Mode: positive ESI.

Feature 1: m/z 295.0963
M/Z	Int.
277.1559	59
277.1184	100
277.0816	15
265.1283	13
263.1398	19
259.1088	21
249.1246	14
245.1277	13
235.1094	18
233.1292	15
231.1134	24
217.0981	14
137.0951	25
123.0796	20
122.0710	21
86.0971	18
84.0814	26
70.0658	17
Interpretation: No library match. No formula scored well. Fragments with one fitting formula: 86.0971 C5H12N+, 84.0814 C5H10N+. Possible markers: 86.0971 (leucine or isoleucine immonium), 84.0814 (lysine or pipecolate immonium). tR 0.6 min.

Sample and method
Source given for the study: environmental samples
MS platform: Q Exactive HF
Preparation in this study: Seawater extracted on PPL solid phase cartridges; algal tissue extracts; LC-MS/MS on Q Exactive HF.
Material: seawater dissolved organic matter
Water position: Benthos
Extract: PPL solid phase extraction
Setting: kelp forest site 1
Data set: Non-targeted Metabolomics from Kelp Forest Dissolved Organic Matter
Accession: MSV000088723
